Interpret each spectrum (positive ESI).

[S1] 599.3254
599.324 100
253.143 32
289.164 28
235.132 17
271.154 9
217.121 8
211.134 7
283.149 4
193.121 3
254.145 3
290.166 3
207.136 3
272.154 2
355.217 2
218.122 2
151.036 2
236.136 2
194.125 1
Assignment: Ion C25H52NaO14+, likely [M+Na]+ of C25H52O14; structure open. This ion alone may not settle the call. tR 154 s.
Annotated peaks: m/z 193.121 C12H17O2+; m/z 211.134 C12H19O3+; m/z 235.132 C14H19O3+; m/z 253.143 C14H21O4+; m/z 271.154 C14H23O5+; m/z 599.324 C25H52NaO14+ precursor

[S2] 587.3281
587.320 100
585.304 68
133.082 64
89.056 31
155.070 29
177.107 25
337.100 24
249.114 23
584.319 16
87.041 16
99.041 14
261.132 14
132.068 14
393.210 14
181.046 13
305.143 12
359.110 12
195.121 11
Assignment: Ion formula probably C26H51O14+. A better scan would help confirm this. Much of the strong signal is not assigned to this ion. tR 155 s.

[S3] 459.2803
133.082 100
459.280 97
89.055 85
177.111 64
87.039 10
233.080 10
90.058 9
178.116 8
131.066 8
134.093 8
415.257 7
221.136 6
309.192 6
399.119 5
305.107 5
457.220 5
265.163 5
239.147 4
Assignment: Composition C20H43O11+; not identified further. A better scan would help confirm this. Much of the strong signal is not assigned to this ion. tR 151 s.

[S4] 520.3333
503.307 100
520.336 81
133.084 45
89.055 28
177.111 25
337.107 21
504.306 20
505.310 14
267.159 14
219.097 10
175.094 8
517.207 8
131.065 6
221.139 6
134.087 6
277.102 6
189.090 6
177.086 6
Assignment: [M+NH4]+ of C22H46O12, probably undecaethylene glycol, OCCOCCOCCOCCOCCOCCOCCOCCOCCOCCOCCO. Likely class: Organooxygen compounds. tR 153 s.
Annotated peaks: m/z 133.084 C6H13O3+; m/z 175.094 C8H15O4+; m/z 177.111 C8H17O4+; m/z 189.090 C12H13O2+; m/z 221.139 C10H21O5+; m/z 267.159 C15H23O4+; m/z 503.307 C22H47O12+; m/z 520.336 C22H50NO12+ precursor
Structure candidates for C22H46O12 [M+NH4]+, most likely first: undecaethylene glycol, OCCOCCOCCOCCOCCOCCOCCOCCOCCOCCOCCO (0.82); something else (0.18)

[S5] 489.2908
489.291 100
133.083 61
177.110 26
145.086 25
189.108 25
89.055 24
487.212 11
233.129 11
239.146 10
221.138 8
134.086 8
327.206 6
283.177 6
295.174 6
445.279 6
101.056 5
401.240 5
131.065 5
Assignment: Composition C21H45O12+; not identified further. A better scan would help confirm this. tR 147 s.

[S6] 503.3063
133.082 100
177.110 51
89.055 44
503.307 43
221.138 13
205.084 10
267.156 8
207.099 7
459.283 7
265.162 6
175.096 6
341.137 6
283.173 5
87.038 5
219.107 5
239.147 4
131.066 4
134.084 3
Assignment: Composition C22H47O12+; not identified further. A better scan would help confirm this. Much of the strong signal is not assigned to this ion. tR 153 s.

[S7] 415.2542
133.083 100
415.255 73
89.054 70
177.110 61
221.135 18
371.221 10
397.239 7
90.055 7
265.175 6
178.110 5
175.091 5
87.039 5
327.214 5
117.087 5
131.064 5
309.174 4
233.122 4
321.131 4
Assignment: Composition C18H39O10+; not identified further. A better scan would help confirm this. Much of the strong signal is not assigned to this ion. tR 147 s.

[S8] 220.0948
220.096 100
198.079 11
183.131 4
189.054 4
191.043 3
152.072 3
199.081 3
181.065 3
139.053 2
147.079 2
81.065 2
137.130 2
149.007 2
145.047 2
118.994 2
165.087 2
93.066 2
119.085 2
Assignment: Ion formula probably C10H15NNaO3+. This ion alone may not settle the call. tR 141 s.

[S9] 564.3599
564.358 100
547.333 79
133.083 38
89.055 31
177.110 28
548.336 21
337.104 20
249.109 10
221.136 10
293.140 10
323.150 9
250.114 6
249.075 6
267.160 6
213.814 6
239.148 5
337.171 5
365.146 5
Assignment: [M+NH4]+ of C24H50O13, probably dodecaethylene glycol, OCCOCCOCCOCCOCCOCCOCCOCCOCCOCCOCCOCCO. tR 156 s.

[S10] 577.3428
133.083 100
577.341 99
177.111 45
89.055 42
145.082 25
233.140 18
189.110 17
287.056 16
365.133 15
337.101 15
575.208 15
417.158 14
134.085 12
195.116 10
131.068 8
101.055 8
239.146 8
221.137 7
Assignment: Ion formula probably C25H53O14+. This ion alone may not settle the call. Much of the strong signal is not assigned to this ion. tR 152 s.

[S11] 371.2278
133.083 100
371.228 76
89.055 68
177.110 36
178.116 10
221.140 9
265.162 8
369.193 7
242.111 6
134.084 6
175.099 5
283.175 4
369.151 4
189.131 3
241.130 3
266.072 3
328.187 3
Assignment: Composition C16H35O9+; not identified further. A better scan would help confirm this. Much of the strong signal is not assigned to this ion. tR 143 s.

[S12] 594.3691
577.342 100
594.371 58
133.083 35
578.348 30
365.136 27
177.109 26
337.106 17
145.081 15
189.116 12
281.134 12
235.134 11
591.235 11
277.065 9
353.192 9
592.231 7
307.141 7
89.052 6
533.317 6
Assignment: Composition C25H56NO14+; not identified further. A better scan would help confirm this. tR 153 s.

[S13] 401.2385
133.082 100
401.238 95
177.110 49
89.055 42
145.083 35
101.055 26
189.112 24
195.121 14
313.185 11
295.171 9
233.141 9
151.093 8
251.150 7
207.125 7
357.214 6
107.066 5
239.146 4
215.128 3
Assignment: Ion formula probably C17H37O10+. A better scan would help confirm this. Much of the strong signal is not assigned to this ion. tR 139 s.

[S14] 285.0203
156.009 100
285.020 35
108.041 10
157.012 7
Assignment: [M+H]+ of C10H9ClN4O2S, probably Sulfachloropyridazine, Nc1ccc(S(=O)(=O)Nc2ccc(Cl)nn2)cc1. Likely class: Benzene and substituted derivatives. tR 157 s.
Structure candidates for C10H9ClN4O2S [M+H]+, most likely first: Sulfachloropyridazine, Nc1ccc(S(=O)(=O)Nc2ccc(Cl)nn2)cc1 (0.90); Sulfaclozine, Nc1ccc(S(=O)(=O)Nc2cncc(Cl)n2)cc1 (0.04); something else (0.06)

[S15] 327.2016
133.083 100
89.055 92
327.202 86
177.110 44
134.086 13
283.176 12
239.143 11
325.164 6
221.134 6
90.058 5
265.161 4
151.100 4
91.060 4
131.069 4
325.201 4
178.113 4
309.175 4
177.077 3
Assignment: Composition C14H31O8+; not identified further. A better scan would help confirm this. Much of the strong signal is not assigned to this ion. tR 138 s.

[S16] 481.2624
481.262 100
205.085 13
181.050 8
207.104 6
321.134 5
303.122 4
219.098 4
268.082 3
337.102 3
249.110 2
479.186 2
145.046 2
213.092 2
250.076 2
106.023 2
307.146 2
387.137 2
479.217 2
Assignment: [M+Na]+ of C20H42O11, probably decaethylene glycol, OCCOCCOCCOCCOCCOCCOCCOCCOCCOCCO. This ion alone may not settle the call. tR 152 s.
Annotated peaks: m/z 145.046 C4H10NaO4+; m/z 181.050 C9H9O4+; m/z 205.085 C12H13O3+; m/z 213.092 C14H13O2+; m/z 481.262 C20H42NaO11+ precursor

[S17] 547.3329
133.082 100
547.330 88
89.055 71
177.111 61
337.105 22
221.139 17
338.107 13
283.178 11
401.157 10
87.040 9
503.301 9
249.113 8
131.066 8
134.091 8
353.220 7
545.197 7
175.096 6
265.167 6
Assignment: Ion formula probably C24H51O13+. Much of the strong signal is not assigned to this ion. tR 156 s.

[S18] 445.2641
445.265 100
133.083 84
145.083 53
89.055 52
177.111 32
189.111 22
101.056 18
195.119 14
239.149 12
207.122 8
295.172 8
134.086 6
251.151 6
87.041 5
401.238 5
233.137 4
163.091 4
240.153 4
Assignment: Composition C19H41O11+; not identified further. A better scan would help confirm this. Much of the strong signal is not assigned to this ion. tR 142 s.

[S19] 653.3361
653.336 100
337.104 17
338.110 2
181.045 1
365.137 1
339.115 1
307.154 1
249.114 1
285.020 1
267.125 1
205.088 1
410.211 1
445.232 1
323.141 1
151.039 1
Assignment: Ion formula probably C28H54NaO15+. This ion alone may not settle the call. tR 158 s.
Annotated peaks: m/z 181.045 C7H10NaO4+; m/z 307.154 C17H23O5+; m/z 365.137 C13H26NaO10+; m/z 653.336 C28H54NaO15+ precursor

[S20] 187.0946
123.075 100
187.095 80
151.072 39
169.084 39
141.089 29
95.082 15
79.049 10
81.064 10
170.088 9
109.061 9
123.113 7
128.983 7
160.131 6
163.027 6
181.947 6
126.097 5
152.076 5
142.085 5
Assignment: Composition C9H15O4+; not identified further. A better scan would help confirm this. tR 145 s.

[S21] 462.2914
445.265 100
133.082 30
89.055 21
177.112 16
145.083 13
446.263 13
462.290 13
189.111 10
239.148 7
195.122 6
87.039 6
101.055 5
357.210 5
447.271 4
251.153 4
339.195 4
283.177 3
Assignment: Ion formula probably C19H44NO11+. This ion alone may not settle the call. tR 143 s.
Annotated peaks: m/z 177.112 C8H17O4+; m/z 189.111 C9H17O4+; m/z 195.122 C8H19O5+; m/z 239.148 C10H23O6+; m/z 357.210 C15H33O9+; m/z 445.265 C19H41O11+; m/z 462.290 C19H44NO11+ precursor

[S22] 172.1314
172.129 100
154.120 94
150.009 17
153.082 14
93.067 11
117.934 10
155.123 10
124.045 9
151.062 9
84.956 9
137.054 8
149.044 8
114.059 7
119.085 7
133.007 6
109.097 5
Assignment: Neutral losses: H2O to 154.120. tR 148 s.

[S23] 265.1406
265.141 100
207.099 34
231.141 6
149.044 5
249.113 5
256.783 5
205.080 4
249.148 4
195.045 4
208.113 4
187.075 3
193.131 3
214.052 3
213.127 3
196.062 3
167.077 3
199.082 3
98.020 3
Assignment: Ion formula probably C15H21O4+. A better scan would help confirm this. tR 154 s.
Annotated peaks: m/z 187.075 C12H11O2+; m/z 207.099 C12H15O3+; m/z 249.113 C14H17O4+; m/z 265.141 C15H21O4+ precursor
Structure candidates for C15H20O4 [M+H]+, most likely first: Michelenolide, C=C1C(=O)OC2C1CCC1(C)OC1CCC1(C)OC21 (0.14); 11,13-Dehydroeriolin, C=C1C(=O)OC2CC3(C)OC3CCC3(C)OC3CC12 (0.05); something else (0.81)

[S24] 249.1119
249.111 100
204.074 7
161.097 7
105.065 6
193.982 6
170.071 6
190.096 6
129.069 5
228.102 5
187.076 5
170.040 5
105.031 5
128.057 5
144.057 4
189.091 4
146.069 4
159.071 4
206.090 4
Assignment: Composition C14H17O4+; not identified further. A better scan would help confirm this. tR 152 s.

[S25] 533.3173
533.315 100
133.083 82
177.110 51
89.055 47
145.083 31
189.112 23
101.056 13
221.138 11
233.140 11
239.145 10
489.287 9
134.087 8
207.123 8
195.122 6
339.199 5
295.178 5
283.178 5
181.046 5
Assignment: Composition C23H49O13+; not identified further. A better scan would help confirm this. tR 149 s.

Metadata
Source: Homo sapiens
Instrument: maXis
Clinical group: healthy
Material: skin
Dataset: DrugMetabolism
